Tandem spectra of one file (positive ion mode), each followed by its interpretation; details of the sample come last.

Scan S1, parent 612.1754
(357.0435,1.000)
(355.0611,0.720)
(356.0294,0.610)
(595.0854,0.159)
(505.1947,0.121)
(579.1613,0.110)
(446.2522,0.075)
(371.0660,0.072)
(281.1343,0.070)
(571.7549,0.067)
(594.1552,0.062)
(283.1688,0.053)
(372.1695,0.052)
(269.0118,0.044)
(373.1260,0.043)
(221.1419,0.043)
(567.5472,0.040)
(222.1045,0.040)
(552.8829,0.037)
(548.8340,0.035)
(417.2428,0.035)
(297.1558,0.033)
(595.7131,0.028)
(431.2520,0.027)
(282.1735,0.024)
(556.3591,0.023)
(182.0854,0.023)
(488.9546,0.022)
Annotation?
Reads as siloxane background ion. A better scan would help confirm this. RT = 101 s

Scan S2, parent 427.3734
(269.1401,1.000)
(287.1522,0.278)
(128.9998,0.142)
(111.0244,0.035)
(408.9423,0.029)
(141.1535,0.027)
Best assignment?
The ion is C26H51O4+. A better scan would help confirm this. Some main peaks are unassigned, so the spectrum may be mixed. RT = 80 s

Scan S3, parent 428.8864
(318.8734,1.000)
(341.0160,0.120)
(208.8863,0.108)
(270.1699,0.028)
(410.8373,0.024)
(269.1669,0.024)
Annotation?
[M+H]+ of C9H15Cl6O4P, probably Tris(1,3-dichloro-2-propyl) phosphate, O=P(OC(CCl)CCl)(OC(CCl)CCl)OC(CCl)CCl. Class: Organic phosphoric acids and derivatives. A better scan would help confirm this. RT = 74 s.
Ranked candidates for C9H15Cl6O4P [M+H]+: Tris(1,3-dichloro-2-propyl) phosphate, O=P(OC(CCl)CCl)(OC(CCl)CCl)OC(CCl)CCl (0.73) | none of these (0.27)

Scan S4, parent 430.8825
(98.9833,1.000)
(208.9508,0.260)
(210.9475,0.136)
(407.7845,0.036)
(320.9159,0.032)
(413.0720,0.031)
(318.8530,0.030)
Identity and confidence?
Reads as inorganic or metal-containing ion. RT = 123 s

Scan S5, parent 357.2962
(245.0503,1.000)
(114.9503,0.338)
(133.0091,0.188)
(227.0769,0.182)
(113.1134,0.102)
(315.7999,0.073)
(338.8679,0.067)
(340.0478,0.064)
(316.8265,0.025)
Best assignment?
Best ion formula, uncertain: C21H41O4+. A better scan would help confirm this. Some main peaks are unassigned, so the spectrum may be mixed. RT = 71 s

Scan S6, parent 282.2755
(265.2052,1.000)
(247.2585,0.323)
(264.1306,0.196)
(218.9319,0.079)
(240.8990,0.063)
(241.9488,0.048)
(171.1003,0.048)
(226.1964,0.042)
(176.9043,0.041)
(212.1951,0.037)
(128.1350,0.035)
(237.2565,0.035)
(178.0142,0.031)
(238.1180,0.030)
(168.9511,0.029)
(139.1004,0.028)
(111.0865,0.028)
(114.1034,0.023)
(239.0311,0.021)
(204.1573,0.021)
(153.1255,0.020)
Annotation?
The ion is C18H36NO+. A better scan would help confirm this. Some main peaks are unassigned, so the spectrum may be mixed. RT = 110 s

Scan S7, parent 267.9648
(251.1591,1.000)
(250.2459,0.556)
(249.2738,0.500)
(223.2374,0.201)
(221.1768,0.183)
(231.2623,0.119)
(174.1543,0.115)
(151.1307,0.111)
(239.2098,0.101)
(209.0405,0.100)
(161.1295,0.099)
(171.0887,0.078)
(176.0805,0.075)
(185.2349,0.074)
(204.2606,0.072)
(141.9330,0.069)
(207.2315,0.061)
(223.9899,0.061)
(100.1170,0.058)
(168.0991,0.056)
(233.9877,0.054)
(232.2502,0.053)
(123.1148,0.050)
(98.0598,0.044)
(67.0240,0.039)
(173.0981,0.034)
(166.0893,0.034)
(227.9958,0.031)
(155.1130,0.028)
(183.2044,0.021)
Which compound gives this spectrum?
Reads as inorganic or metal-containing ion. A better scan would help confirm this. RT = 104 s

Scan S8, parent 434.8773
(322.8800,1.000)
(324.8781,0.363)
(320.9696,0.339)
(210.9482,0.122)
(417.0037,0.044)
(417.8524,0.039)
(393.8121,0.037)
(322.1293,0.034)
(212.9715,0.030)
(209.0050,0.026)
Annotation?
Reads as inorganic or metal-containing ion. RT = 95 s

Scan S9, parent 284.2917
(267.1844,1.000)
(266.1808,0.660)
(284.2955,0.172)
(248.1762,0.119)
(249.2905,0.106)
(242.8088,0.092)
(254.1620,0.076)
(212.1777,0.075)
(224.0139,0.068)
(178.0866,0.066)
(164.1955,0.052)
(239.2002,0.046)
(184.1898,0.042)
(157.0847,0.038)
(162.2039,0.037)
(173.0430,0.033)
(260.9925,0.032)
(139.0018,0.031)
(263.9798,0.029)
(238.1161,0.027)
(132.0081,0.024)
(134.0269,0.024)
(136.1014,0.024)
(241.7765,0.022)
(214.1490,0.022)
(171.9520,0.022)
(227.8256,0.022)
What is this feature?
Best ion formula, uncertain: C18H38NO+. A better scan would help confirm this. Some main peaks are unassigned, so the spectrum may be mixed. RT = 98 s

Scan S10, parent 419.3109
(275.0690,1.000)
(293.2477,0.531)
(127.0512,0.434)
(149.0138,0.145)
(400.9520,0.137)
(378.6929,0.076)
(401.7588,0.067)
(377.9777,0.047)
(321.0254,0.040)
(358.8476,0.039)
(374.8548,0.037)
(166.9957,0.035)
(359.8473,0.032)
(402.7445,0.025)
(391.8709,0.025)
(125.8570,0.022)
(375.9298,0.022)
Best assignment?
Best ion formula, uncertain: C26H43O4+. A better scan would help confirm this. Some main peaks are unassigned, so the spectrum may be mixed. RT = 73 s

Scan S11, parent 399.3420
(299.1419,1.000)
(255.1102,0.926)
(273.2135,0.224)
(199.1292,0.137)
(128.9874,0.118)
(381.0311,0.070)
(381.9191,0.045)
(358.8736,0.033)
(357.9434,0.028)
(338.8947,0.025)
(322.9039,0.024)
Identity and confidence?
The ion is C24H47O4+. A better scan would help confirm this. Some main peaks are unassigned, so the spectrum may be mixed. RT = 100 s

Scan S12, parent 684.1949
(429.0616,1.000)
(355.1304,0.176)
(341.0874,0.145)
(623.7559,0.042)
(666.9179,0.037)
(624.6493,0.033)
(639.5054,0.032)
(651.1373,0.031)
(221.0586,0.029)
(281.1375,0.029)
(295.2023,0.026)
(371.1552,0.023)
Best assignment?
Reads as siloxane background ion. A better scan would help confirm this. RT = 99 s

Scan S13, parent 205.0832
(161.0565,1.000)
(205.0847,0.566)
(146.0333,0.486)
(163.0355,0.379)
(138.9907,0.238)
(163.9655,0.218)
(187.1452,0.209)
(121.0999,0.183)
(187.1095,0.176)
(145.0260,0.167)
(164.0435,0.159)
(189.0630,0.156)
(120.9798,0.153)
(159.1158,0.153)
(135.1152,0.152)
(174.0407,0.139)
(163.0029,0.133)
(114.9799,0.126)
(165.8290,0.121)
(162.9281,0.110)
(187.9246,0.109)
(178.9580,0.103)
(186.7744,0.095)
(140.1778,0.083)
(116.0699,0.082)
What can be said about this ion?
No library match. No confident formula. Precursor loses CH5N to 174.0407, C3H6 to 163.0355. Low-mass fragments fit 121.0999 C9H13+. RT = 106 s

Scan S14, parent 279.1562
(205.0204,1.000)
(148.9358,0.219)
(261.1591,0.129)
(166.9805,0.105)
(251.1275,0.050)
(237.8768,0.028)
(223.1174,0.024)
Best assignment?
The ion is C16H23O4+. A better scan would help confirm this. Some main peaks are unassigned, so the spectrum may be mixed. RT = 83 s

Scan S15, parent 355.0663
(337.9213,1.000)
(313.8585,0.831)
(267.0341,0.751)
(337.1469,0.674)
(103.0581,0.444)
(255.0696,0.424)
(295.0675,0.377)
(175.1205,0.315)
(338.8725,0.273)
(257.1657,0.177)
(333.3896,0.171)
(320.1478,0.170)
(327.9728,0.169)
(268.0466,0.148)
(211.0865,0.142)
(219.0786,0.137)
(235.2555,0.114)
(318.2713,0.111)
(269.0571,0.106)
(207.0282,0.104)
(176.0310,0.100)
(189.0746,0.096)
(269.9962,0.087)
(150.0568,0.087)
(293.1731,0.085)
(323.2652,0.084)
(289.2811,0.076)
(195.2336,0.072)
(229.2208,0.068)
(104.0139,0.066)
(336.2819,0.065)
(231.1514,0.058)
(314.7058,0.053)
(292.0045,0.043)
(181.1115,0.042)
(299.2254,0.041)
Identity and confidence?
Reads as siloxane background ion. A better scan would help confirm this. RT = 68 s

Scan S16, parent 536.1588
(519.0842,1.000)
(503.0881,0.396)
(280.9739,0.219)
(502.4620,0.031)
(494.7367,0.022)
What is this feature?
Reads as siloxane background ion. A better scan would help confirm this. RT = 93 s

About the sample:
Organism or sample type: Homo sapiens
Acquired on: LTQ Orbitrap Velos
Study design: Human Calu-3 lung cells were infected with pandemic H1N1 influenza virus (Cal04) or mock-infected, and lipids were profiled over a time course. Five biological replicates per condition and time point were collected.
Extract: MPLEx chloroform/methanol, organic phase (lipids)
Treatment: pandemic H1N1 influenza virus (Cal04)
Strain: Calu-3
Method: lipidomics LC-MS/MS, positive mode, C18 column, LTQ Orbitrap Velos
Time: 24 h
Material: cultured lung cells, lipid extract
Study: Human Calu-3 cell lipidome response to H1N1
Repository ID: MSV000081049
